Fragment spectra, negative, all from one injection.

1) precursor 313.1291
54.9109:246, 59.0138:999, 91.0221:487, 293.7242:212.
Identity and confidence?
Best ion formula, uncertain: C15H21O7-. This scan alone may not settle the call. Confidence 0.71. The spectrum may be mixed. Elutes at 105 s. Collision energy 30.
Peaks: 59.0138 C2H3O2-

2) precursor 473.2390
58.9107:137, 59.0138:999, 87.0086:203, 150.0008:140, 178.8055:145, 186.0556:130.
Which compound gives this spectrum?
Best ion formula, uncertain: C23H37O10-. Another ion of the same compound would help confirm this. Confidence 0.69. The spectrum may be mixed. Elutes at 106 s. Collision energy 30.
Peaks: 59.0138 C2H3O2-; 87.0086 C3H3O3-

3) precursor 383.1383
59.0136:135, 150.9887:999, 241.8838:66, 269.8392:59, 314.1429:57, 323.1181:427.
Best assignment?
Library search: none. Formula candidates: C15H29O7P2- 0.26. Neutral losses: C2H4O2 to 323.1181. The spectrum may be mixed. Elutes at 106 s. Collision energy 30.

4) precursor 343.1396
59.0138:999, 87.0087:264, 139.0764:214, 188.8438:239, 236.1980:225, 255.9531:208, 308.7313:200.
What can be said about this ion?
Composition C16H23O8-; not identified further. This scan alone may not settle the call. Confidence 0.96. The spectrum may be mixed. Elutes at 106 s. Collision energy 30.
Peaks: 59.0138 C2H3O2-; 87.0087 C3H3O3-; 139.0764 C8H11O2-

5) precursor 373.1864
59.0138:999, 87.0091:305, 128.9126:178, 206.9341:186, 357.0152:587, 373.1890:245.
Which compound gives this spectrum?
Best ion formula, uncertain: C18H29O8-. Confidence 0.89. The spectrum may be mixed. Elutes at 107 s. Collision energy 30.
Peaks: 59.0138 C2H3O2-; 87.0091 C3H3O3-; 373.1890 C18H29O8- precursor

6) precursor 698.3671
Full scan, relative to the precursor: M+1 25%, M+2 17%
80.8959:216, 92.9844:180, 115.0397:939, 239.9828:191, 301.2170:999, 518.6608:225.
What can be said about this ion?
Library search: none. Formula candidates: C35H57NO11P- 0.42. Elutes at 109 s. Collision energy 30.

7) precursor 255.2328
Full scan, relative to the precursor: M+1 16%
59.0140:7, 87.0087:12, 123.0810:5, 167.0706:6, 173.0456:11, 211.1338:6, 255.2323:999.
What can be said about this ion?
Ion C16H31O2-, likely [M-H]- of C16H32O2; structure open. Elutes at 106 s. Collision energy 30.

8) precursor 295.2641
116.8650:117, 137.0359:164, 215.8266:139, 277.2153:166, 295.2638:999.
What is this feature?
Best ion formula, uncertain: C19H35O2-. This scan alone may not settle the call. The spectrum may be mixed. Elutes at 108 s. Collision energy 30.

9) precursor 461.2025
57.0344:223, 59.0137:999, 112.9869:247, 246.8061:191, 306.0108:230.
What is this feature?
Best ion formula, uncertain: C21H33O11-. Confidence 0.72. The spectrum may be mixed. Elutes at 106 s. Collision energy 30.
Peaks: 57.0344 C3H5O-; 59.0137 C2H3O2-

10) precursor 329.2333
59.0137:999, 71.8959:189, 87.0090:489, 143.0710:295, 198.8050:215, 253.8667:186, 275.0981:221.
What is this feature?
Best ion formula, uncertain: C18H33O5-. Confidence 0.57. The spectrum may be mixed. Elutes at 106 s. Collision energy 30.
Peaks: 59.0137 C2H3O2-; 87.0090 C3H3O3-; 143.0710 C7H11O3-

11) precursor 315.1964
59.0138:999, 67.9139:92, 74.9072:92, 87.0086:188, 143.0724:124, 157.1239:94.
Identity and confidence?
Ion C20H27O3-, likely [M-H]- of C20H28O3; structure open. This scan alone may not settle the call. Confidence 0.76. The spectrum may be mixed. Elutes at 106 s. Collision energy 30.
Peaks: 59.0138 C2H3O2-; 87.0086 C3H3O3-; 157.1239 C9H17O2-

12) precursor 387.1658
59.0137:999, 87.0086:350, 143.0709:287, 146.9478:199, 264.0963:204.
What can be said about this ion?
Best ion formula, uncertain: C18H27O9-. Confidence 0.85. The spectrum may be mixed. Elutes at 105 s. Collision energy 30.
Peaks: 59.0137 C2H3O2-; 87.0086 C3H3O3-; 143.0709 C7H11O3-

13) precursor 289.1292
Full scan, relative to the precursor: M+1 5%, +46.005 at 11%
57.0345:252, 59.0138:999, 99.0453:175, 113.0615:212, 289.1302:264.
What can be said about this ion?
Best ion formula, uncertain: C13H21O7-. Confidence 0.82. Elutes at 107 s. Collision energy 30.
Peaks: 57.0345 C3H5O-; 59.0138 C2H3O2-; 99.0453 C5H7O2-; 113.0615 C6H9O2-; 289.1302 C13H21O7- precursor

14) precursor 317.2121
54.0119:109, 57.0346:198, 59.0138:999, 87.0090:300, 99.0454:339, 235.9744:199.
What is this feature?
Best ion formula, uncertain: C20H29O3-. Confidence 0.85. The spectrum may be mixed. Elutes at 107 s. Collision energy 30.
Peaks: 57.0346 C3H5O-; 59.0138 C2H3O2-; 87.0090 C3H3O3-; 99.0454 C5H7O2-

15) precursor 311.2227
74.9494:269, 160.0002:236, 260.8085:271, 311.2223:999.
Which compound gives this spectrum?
Best ion formula, uncertain: C18H31O4-. This scan alone may not settle the call. The spectrum may be mixed. Elutes at 107 s. Collision energy 30.

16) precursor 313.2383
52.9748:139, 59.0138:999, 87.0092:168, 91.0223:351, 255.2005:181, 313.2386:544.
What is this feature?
Best ion formula, uncertain: C18H33O4-. Confidence 0.87. The spectrum may be mixed. Elutes at 107 s. Collision energy 30.
Peaks: 59.0138 C2H3O2-; 87.0092 C3H3O3-; 313.2386 C18H33O4- precursor

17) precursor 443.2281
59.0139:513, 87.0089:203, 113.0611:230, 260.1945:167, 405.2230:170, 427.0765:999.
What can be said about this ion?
Composition C22H35O9-; not identified further. Another ion of the same compound would help confirm this. Much of the strong signal is not assigned to this ion. The spectrum may be mixed. Elutes at 106 s. Collision energy 30.

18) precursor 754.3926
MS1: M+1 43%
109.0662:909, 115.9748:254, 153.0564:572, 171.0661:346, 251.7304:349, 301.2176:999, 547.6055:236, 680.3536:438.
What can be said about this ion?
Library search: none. No confident formula. Elutes at 109 s. Collision energy 30.

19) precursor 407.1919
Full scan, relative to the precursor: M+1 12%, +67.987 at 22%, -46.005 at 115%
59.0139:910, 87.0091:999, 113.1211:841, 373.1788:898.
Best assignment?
Best ion formula, uncertain: C18H31O10-. Confidence 0.71. Elutes at 107 s. Collision energy 30.
Peaks: 59.0139 C2H3O2-; 87.0091 C3H3O3-

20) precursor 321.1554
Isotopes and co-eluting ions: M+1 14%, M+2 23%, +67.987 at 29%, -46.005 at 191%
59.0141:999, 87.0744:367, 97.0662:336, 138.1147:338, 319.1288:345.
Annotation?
Best ion formula, uncertain: C14H25O8-. Confidence 0.89. Elutes at 108 s. Collision energy 30.
Peaks: 59.0141 C2H3O2-; 97.0662 C6H9O-

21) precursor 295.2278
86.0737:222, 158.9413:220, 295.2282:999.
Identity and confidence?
Composition C18H31O3-; not identified further. This scan alone may not settle the call. Confidence 0.95. The spectrum may be mixed. Elutes at 107 s. Collision energy 30.

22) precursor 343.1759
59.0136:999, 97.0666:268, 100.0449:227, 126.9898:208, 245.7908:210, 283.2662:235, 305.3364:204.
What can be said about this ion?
Best ion formula, uncertain: C17H27O7-. Confidence 0.83. The spectrum may be mixed. Elutes at 108 s. Collision energy 30.
Peaks: 59.0136 C2H3O2-; 97.0666 C6H9O-

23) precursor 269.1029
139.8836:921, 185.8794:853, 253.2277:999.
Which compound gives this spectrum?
Best ion formula, uncertain: C13H17O6-. This scan alone may not settle the call. The spectrum may be mixed. Elutes at 106 s. Collision energy 30.

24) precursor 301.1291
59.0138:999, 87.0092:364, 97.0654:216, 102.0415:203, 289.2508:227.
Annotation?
Best ion formula, uncertain: C14H21O7-. Confidence 0.90. The spectrum may be mixed. Elutes at 105 s. Collision energy 30.
Peaks: 59.0138 C2H3O2-; 87.0092 C3H3O3-; 97.0654 C6H9O-

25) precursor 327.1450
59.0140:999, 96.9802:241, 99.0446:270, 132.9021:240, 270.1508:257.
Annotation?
Best ion formula, uncertain: C16H23O7-. Confidence 0.64. The spectrum may be mixed. Elutes at 105 s. Collision energy 30.
Peaks: 59.0140 C2H3O2-; 99.0446 C5H7O2-

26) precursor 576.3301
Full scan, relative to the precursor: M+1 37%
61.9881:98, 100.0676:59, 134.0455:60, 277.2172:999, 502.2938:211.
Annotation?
Ion C28H51NO9P-, likely [M+CH3COO]- of C26H48NO7P; structure open. Class: Glycerophospholipids. This scan alone may not settle the call. Confidence 0.79. Elutes at 108 s. Collision energy 30.
Peaks: 134.0455 C4H8NO4-; 277.2172 C18H29O2-; 502.2938 C25H45NO7P-

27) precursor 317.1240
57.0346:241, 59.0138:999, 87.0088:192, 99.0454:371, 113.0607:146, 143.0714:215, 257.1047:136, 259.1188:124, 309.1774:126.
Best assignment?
Best ion formula, uncertain: C14H21O8-. Confidence 0.57. The spectrum may be mixed. Elutes at 105 s. Collision energy 30.
Peaks: 57.0346 C3H5O-; 59.0138 C2H3O2-; 87.0088 C3H3O3-; 99.0454 C5H7O2-; 113.0607 C6H9O2-; 143.0714 C7H11O3-; 259.1188 C12H19O6-

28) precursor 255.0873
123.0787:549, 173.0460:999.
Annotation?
Best ion formula, uncertain: C12H15O6-. Confidence 0.66. The spectrum may be mixed. Elutes at 105 s. Collision energy 30.
Peaks: 173.0460 C7H9O5-

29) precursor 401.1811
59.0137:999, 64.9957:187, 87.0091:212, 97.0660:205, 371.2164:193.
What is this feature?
Composition C19H29O9-; not identified further. This scan alone may not settle the call. Confidence 0.90. The spectrum may be mixed. Elutes at 109 s. Collision energy 30.
Peaks: 59.0137 C2H3O2-; 87.0091 C3H3O3-; 97.0660 C6H9O-

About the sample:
Organism or sample type: Caenorhabditis elegans
Acquired on: Thermo Orbitrap ID-X Tribrid
Sample metadata: medium: NGM plates with OP50, 51 mM NaCl; material: whole worms (day 1 adults); genotype: wild type; time: day 1 adult; method: negative mode lipidomics, C18; chromatography: Reversed phase; Thermo Accucore Vanquish C18+ UHPLC (100 x 2.1mm, 1.5um)
Study: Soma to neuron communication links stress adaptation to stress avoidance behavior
